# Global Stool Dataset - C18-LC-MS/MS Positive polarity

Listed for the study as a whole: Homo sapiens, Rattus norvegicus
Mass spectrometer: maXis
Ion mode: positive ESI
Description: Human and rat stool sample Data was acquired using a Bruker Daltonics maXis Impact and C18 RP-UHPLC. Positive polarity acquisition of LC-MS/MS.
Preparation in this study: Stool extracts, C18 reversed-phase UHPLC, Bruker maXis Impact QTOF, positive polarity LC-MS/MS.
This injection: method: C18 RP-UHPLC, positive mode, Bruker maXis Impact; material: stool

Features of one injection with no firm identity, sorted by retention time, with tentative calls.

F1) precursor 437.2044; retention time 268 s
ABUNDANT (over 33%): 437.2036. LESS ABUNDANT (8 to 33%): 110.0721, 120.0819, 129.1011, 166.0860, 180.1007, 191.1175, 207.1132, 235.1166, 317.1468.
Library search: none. No formula scored well.

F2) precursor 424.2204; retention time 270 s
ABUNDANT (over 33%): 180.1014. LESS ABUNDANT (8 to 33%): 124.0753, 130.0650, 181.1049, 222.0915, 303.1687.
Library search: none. No formula scored well. Low-mass fragments fit 130.0650 C9H8N+, 124.0753 C7H10NO+.

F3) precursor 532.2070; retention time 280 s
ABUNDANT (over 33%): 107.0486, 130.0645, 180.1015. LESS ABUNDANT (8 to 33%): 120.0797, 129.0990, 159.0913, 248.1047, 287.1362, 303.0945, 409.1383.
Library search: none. No formula scored well. Low-mass fragments fit 159.0913 C10H11N2+, 130.0645 C9H8N+, 107.0486 C7H7O+. Often a marker: 159.0913 (tryptophan immonium), 130.0645 (indole methylene); isomers are possible.

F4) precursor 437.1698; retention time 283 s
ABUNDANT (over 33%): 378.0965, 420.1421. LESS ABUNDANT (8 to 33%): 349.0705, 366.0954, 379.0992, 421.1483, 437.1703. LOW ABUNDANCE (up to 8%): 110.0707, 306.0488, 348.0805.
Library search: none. Candidate ion formulas, none certain: C16H29N4O8S+, score 0.23. Neutral losses: NH3 to 420.1421, C3H9N to 378.0965. Low-mass fragments fit 110.0707 C5H8N3+.

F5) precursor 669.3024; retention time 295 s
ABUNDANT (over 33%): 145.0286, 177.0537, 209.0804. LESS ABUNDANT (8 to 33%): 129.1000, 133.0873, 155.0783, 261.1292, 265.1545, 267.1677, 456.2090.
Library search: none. No formula scored well.

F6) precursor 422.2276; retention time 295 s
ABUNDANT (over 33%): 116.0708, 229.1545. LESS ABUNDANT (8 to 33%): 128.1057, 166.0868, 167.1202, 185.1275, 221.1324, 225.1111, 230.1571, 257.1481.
Likely formula C21H31N3O6 ([M+H]+, ion C21H32N3O6+).
Peak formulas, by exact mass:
m/z 257.1481 C12H21N2O4+
m/z 229.1545 C11H21N2O3+
m/z 225.1111 C12H17O4+
m/z 221.1324 C17H17+
m/z 185.1275 C9H17N2O2+
m/z 128.1057 C7H14NO+
m/z 116.0708 C5H10NO2+

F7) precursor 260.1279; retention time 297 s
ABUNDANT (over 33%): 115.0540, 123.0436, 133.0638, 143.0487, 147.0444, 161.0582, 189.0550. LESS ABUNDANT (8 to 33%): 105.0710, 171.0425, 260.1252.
Likely formula C15H17NO3 ([M+H]+, ion C15H18NO3+).

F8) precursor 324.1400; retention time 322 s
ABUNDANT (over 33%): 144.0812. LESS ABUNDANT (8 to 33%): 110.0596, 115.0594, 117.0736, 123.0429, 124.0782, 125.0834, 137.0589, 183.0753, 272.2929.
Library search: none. No formula scored well. Low-mass fragments fit 110.0596 C6H8NO+.

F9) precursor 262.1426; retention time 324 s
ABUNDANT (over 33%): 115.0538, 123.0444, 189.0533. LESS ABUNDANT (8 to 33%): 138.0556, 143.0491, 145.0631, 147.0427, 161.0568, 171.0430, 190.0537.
Tentative composition C15H20NO3+.
Peak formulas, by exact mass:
m/z 189.0533 C11H9O3+ (C4H11N lost)
m/z 147.0427 C9H7O2+
m/z 143.0491 C10H7O+
m/z 123.0444 C7H7O2+
m/z 115.0538 C9H7+

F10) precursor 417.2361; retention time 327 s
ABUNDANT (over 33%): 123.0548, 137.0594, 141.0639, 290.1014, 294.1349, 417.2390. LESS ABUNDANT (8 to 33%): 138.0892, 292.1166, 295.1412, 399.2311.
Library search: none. No formula scored well. Low-mass fragments fit 123.0548 C6H7N2O+.

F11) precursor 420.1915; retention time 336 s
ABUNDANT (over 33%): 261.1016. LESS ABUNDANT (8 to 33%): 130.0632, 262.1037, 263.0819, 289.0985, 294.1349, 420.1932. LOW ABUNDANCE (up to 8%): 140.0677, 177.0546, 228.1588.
Likely formula C24H25N3O4 ([M+H]+, ion C24H26N3O4+). This scan alone may not settle the call.
Peak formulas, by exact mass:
m/z 420.1932 C24H26N3O4+ precursor
m/z 294.1349 C18H18N2O2+•
m/z 261.1016 C17H13N2O+
m/z 177.0546 C10H9O3+

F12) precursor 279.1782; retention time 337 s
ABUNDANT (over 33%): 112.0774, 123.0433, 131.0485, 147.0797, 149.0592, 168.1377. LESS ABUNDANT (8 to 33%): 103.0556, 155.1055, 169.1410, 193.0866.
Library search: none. No formula scored well. Low-mass fragments fit 168.1377 C10H18NO+.

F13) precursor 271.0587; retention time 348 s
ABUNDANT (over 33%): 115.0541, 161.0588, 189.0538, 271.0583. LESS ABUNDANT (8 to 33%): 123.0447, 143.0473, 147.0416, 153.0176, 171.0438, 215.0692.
Composition C15H11O5+; not identified further. This scan alone may not settle the call.
Peak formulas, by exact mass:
m/z 271.0583 C15H11O5+ precursor
m/z 215.0692 C13H11O3+ (C2O2 lost)
m/z 189.0538 C11H9O3+ (C4H2O2 lost)
m/z 171.0438 C11H7O2+
m/z 153.0176 C7H5O4+
m/z 123.0447 C7H7O2+
m/z 115.0541 C9H7+

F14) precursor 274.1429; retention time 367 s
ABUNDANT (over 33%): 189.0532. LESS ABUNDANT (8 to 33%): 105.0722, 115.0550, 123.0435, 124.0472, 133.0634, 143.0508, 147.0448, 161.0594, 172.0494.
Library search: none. No formula scored well. Low-mass fragments fit 123.0435 C7H7O2+.

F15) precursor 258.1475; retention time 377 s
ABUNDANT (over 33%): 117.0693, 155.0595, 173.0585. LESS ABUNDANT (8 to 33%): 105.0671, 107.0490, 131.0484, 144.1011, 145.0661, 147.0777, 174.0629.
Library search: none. No formula scored well. Low-mass fragments fit 117.0693 C9H9+, 107.0490 C7H7O+.

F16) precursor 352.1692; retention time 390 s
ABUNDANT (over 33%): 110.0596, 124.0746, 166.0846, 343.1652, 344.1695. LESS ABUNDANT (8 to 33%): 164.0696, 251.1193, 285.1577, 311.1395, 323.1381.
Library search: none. No formula scored well. Low-mass fragments fit 110.0596 C6H8NO+.

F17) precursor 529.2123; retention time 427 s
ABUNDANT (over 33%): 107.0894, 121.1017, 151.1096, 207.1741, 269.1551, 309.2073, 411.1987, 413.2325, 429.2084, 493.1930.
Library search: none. No formula scored well.

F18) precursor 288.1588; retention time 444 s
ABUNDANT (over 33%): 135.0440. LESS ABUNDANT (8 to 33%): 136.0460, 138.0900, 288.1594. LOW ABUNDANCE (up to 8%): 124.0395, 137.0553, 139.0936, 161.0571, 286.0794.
Tentatively Piperanine, O=C(C=CCCc1ccc2c(c1)OCO2)N1CCCCC1 (C17H21NO3, [M+H]+). This scan alone may not settle the call.
Peak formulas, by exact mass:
m/z 288.1594 C17H22NO3+ precursor
m/z 138.0900 C8H12NO+
m/z 135.0440 C8H7O2+
m/z 124.0395 C6H6NO2+
Possible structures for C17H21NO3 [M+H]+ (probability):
Piperanine, O=C(C=CCCc1ccc2c(c1)OCO2)N1CCCCC1, p=54%
something else, p=46%

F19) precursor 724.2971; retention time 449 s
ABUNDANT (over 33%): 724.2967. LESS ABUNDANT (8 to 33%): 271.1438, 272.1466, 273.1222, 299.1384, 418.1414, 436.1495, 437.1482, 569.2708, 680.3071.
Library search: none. No formula scored well. Neutral losses: CO2 to 680.3071.

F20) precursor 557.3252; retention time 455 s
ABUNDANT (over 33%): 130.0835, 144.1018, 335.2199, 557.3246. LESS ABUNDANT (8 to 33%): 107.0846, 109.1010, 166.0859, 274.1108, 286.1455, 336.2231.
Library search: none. No formula scored well. Low-mass fragments fit 144.1018 C7H14NO2+, 109.1010 C8H13+, 107.0846 C8H11+.

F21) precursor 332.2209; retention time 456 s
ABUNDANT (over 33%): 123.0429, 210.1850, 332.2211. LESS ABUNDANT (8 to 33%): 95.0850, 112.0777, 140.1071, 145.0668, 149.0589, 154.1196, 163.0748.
Tentative composition C20H30NO3+.
Peak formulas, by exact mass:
m/z 332.2211 C20H30NO3+ precursor
m/z 210.1850 C13H24NO+
m/z 163.0748 C10H11O2+
m/z 149.0589 C9H9O2+
m/z 140.1071 C8H14NO+
m/z 123.0429 C7H7O2+
m/z 95.0850 C7H11+

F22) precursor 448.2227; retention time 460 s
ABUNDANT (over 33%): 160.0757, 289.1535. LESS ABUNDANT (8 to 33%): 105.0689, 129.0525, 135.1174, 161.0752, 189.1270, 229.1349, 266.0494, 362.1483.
Tentative composition C26H30N3O4+.
Peak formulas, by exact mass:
m/z 362.1483 C21H20N3O3+ (C5H10O lost)
m/z 289.1535 C16H21N2O3+
m/z 189.1270 C13H17O+
m/z 160.0757 C10H10NO+
m/z 135.1174 C10H15+
m/z 105.0689 C8H9+

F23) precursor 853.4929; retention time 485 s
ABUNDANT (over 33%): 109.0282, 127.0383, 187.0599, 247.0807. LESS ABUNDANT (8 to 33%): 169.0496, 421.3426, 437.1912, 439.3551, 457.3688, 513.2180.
Likely formula C45H72O15 ([M+H]+, ion C45H73O15+).
Peak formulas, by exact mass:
m/z 513.2180 C21H37O14+
m/z 439.3551 C30H47O2+
m/z 247.0807 C10H15O7+
m/z 187.0599 C8H11O5+
m/z 169.0496 C8H9O4+
m/z 127.0383 C6H7O3+
m/z 109.0282 C6H5O2+

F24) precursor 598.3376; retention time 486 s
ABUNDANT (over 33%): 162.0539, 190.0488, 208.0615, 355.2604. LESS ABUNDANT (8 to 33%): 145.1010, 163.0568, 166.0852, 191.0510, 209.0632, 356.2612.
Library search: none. No formula scored well. Low-mass fragments fit 145.1010 C11H13+.

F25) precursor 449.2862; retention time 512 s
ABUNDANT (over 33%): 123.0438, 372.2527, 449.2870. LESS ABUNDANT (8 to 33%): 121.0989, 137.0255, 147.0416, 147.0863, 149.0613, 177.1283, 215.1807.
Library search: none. No formula scored well. Low-mass fragments fit 123.0438 C7H7O2+.

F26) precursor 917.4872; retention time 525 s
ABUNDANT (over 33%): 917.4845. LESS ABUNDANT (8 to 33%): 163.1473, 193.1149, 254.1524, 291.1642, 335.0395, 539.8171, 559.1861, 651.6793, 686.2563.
Composition C47H74NaO16+; not identified further. This ion alone may not settle the call.

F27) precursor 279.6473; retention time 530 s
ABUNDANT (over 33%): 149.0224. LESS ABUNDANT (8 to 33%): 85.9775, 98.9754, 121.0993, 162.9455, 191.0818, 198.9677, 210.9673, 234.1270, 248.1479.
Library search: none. No formula scored well.

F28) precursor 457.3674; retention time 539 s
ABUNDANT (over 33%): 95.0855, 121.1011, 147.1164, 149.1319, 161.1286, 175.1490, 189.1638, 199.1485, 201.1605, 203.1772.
Composition C30H49O3+; not identified further.

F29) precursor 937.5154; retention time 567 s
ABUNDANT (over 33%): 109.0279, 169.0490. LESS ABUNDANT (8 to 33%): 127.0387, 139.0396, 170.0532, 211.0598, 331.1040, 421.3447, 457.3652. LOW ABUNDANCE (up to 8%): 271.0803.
Likely formula C49H76O17 ([M+H]+, ion C49H77O17+). Likely class: Prenol lipids.
Peak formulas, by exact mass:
m/z 457.3652 C30H49O3+
m/z 421.3447 C30H45O+
m/z 271.0803 C12H15O7+
m/z 211.0598 C10H11O5+
m/z 169.0490 C8H9O4+
m/z 127.0387 C6H7O3+
m/z 109.0279 C6H5O2+

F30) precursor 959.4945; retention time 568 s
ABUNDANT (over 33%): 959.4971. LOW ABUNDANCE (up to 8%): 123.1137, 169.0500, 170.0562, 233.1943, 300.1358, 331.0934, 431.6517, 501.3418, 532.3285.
Likely formula C49H76O17 ([M+Na]+, ion C49H76NaO17+). Likely class: Prenol lipids. This ion alone may not settle the call.
Peak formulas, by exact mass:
m/z 959.4971 C49H76NaO17+ precursor
m/z 501.3418 C27H49O8+
m/z 331.0934 C19H16NaO4+
m/z 300.1358 C18H20O4+•
m/z 170.0562 C8H10O4+•
m/z 169.0500 C8H9O4+

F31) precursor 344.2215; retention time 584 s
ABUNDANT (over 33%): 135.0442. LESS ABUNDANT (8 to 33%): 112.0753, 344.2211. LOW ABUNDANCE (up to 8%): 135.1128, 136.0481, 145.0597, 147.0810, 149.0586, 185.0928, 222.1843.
Likely Piperolein B, O=C(CCCCCCC=Cc1ccc2c(c1)OCO2)N1CCCCC1 (C21H29NO3, [M+H]+). Likely class: Benzodioxoles.
Peak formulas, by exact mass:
m/z 344.2211 C21H30NO3+ precursor
m/z 222.1843 C14H24NO+
m/z 149.0586 C9H9O2+
m/z 135.0442 C8H7O2+
m/z 112.0753 C6H10NO+
Possible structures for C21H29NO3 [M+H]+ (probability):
Piperolein B, O=C(CCCCCCC=Cc1ccc2c(c1)OCO2)N1CCCCC1, p=74%
something else, p=26%

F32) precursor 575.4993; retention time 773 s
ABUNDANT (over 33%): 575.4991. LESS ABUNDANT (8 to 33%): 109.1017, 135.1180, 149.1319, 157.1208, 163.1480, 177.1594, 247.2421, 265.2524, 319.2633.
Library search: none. No formula scored well. Low-mass fragments fit 163.1480 C12H19+, 149.1319 C11H17+.

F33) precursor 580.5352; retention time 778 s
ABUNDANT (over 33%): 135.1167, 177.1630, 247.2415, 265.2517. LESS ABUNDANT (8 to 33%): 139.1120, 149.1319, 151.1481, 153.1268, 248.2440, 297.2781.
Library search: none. No formula scored well. Low-mass fragments fit 153.1268 C10H17O+, 151.1481 C11H19+, 149.1319 C11H17+, 139.1120 C9H15O+, 135.1167 C10H15+.

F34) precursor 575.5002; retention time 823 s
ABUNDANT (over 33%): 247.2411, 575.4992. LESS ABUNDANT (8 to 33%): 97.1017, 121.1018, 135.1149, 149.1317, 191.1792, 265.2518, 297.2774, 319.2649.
Composition C35H68NaO4+; not identified further. This ion alone may not settle the call.

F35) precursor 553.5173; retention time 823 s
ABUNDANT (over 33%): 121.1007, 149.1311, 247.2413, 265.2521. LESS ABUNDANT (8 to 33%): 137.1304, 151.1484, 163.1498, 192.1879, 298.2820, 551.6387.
Composition C35H69O4+; not identified further.

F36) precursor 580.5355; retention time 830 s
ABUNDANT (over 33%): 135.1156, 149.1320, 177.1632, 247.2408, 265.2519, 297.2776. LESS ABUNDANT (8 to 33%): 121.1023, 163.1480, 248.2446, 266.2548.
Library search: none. No formula scored well. Low-mass fragments fit 163.1480 C12H19+, 149.1320 C11H17+.
